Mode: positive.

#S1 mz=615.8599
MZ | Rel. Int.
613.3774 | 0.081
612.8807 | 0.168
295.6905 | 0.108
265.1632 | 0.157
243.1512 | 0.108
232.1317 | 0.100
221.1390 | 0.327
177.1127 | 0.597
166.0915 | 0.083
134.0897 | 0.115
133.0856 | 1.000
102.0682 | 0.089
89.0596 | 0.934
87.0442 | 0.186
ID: Fragments with one fitting formula: 89.0596 C4H9O2+, 87.0442 C4H7O2+. Often a marker: 89.0596 (polyethylene glycol unit); isomers are possible. Elutes at 3.6 min.

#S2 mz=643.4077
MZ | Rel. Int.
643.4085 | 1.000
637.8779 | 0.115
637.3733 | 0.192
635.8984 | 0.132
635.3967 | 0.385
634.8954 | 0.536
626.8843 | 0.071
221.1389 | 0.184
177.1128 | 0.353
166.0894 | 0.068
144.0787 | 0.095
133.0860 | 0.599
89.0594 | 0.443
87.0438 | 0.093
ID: Fragments with one fitting formula: 89.0594 C4H9O2+, 87.0438 C4H7O2+. Often a marker: 89.0594 (polyethylene glycol unit); isomers are possible. Elutes at 3.6 min.

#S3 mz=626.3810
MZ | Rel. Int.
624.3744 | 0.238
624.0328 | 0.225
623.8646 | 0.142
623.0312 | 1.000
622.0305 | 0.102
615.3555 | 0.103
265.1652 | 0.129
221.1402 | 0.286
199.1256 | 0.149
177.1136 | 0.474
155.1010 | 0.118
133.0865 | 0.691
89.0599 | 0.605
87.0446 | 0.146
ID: Fragments with one fitting formula: 89.0599 C4H9O2+, 87.0446 C4H7O2+. Often a marker: 89.0599 (polyethylene glycol unit); isomers are possible. Elutes at 3.6 min.

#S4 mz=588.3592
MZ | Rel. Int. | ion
588.3582 | 0.806 | C26H54NO13+ (precursor)
572.3301 | 0.114 | C25H50NO13+
571.3340 | 0.179 | C26H51O13+
554.3260 | 0.095 | 
553.3147 | 0.156 | 
289.1680 | 0.147 | C17H23NO3+•
245.1385 | 0.257 | C12H21O5+
202.1150 | 0.119 | 
201.1139 | 1.000 | C13H15NO+•
183.1024 | 0.196 | 
177.1136 | 0.101 | 
157.0869 | 0.082 | 
133.0864 | 0.201 | 
89.0587 | 0.198 | C4H9O2+
ID: The ion is C26H54NO13+. This scan alone may not settle the call. Elutes at 3.6 min.

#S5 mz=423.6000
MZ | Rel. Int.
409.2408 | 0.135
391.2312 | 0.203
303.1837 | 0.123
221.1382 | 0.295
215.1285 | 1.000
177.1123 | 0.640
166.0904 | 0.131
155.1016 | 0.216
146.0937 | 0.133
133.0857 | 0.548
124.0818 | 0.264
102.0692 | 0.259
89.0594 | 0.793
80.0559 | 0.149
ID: Fragments with one fitting formula: 89.0594 C4H9O2+. Often a marker: 89.0594 (polyethylene glycol unit); isomers are possible. Elutes at 3.6 min.

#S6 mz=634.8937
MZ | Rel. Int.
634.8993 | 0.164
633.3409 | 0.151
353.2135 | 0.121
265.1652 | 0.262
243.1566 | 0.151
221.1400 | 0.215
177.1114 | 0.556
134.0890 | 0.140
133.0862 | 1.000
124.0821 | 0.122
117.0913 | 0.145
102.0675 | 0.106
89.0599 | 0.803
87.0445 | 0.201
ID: Fragments with one fitting formula: 117.0913 C6H13O2+, 89.0599 C4H9O2+, 87.0445 C4H7O2+. Often a marker: 89.0599 (polyethylene glycol unit); isomers are possible. Elutes at 3.6 min.

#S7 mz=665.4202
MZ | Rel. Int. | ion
665.4225 | 1.000 | C32H66KO11+ (precursor)
659.3920 | 0.171 | 
657.4078 | 0.437 | 
656.9103 | 0.537 | 
648.3980 | 0.092 | 
237.0765 | 0.123 | C12H13O5+
221.1415 | 0.125 | 
177.1125 | 0.481 | 
144.0773 | 0.106 | 
134.0894 | 0.092 | 
133.0861 | 0.703 | 
102.0675 | 0.174 | 
89.0595 | 0.882 | C4H9O2+
87.0449 | 0.104 | C4H7O2+
ID: Tentative composition C32H66KO11+. This scan alone may not settle the call. Elutes at 3.6 min.
Possible structures for C32H66O11 [M+K]+ (probability): CCCCCCCCCCCCOCCOCCOCCOCCOCCOCCOCCOCCOCCOCCO, p=0.24 | something else, p=0.76

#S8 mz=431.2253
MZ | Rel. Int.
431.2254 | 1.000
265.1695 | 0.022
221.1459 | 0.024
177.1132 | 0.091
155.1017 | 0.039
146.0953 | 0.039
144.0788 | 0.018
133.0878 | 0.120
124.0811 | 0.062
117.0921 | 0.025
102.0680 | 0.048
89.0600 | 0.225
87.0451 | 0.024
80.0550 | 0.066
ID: Tentative composition C19H36NaO9+. Another ion of the same compound would help confirm this. Elutes at 3.6 min.

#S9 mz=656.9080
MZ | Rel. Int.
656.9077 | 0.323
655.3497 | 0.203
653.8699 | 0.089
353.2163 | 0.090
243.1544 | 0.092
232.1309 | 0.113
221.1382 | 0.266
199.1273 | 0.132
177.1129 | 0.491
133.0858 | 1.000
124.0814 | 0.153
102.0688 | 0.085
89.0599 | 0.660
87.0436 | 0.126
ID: Fragments with one fitting formula: 89.0599 C4H9O2+, 87.0436 C4H7O2+. Often a marker: 89.0599 (polyethylene glycol unit); isomers are possible. Elutes at 3.7 min.

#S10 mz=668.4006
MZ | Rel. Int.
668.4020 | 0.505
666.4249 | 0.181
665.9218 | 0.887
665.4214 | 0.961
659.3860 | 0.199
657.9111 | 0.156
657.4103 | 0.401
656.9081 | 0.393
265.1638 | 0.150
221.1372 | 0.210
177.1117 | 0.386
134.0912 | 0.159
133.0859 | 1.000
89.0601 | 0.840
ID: Fragments with one fitting formula: 89.0601 C4H9O2+. Often a marker: 89.0601 (polyethylene glycol unit); isomers are possible. Elutes at 3.7 min.

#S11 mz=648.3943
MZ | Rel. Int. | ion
646.3927 | 0.210 | 
645.8885 | 0.190 | 
626.8802 | 0.090 | 
371.2325 | 0.082 | 
265.1626 | 0.136 | C12H25O6+
221.1389 | 0.194 | C10H21O5+
199.1241 | 0.169 | 
177.1139 | 0.582 | 
133.0872 | 1.000 | 
124.0818 | 0.087 | 
103.0392 | 0.141 | C4H7O3+
102.0684 | 0.151 | 
89.0595 | 0.641 | C4H9O2+
87.0440 | 0.127 | C4H7O2+
ID: Tentative composition C32H58NO12+. This scan alone may not settle the call. Elutes at 3.7 min.

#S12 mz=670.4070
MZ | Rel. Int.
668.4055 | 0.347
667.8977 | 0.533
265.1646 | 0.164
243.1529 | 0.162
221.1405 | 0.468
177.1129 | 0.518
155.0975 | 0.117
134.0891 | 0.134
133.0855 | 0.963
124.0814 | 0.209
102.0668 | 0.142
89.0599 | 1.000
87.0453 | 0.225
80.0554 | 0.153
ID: Fragments with one fitting formula: 89.0599 C4H9O2+. Often a marker: 89.0599 (polyethylene glycol unit); isomers are possible. Elutes at 3.7 min.

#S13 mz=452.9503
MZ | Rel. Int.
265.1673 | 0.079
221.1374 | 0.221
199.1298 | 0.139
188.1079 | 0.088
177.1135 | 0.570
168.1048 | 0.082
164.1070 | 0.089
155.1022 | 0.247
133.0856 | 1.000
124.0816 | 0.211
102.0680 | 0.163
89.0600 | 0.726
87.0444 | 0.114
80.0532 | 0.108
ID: Fragments with one fitting formula: 164.1070 C10H14NO+, 89.0600 C4H9O2+, 87.0444 C4H7O2+. Often a marker: 89.0600 (polyethylene glycol unit); isomers are possible. Ranked ion formulas (unconfirmed): C12H17BrCl2KN4O3+ (score 0.24, explains 60%). Elutes at 3.7 min.

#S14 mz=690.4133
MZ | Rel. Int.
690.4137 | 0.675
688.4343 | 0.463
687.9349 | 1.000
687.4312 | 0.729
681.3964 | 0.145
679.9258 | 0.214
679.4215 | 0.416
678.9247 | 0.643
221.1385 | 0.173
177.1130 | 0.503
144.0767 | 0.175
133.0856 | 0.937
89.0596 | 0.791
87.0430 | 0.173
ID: Fragments with one fitting formula: 89.0596 C4H9O2+, 87.0430 C4H7O2+. Often a marker: 89.0596 (polyethylene glycol unit); isomers are possible. Elutes at 3.7 min.

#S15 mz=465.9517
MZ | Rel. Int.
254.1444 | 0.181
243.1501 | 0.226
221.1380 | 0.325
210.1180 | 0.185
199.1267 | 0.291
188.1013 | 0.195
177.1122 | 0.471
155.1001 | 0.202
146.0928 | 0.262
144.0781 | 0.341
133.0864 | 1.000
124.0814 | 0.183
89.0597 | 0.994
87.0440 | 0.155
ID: Fragments with one fitting formula: 89.0597 C4H9O2+, 87.0440 C4H7O2+. Often a marker: 89.0597 (polyethylene glycol unit); isomers are possible. Elutes at 3.7 min.

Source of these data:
Organism: Homo sapiens
Instrument: maXis
Study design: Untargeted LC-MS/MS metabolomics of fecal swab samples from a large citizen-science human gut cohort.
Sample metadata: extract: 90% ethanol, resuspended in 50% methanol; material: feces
Project: AmericanGut3K dataset
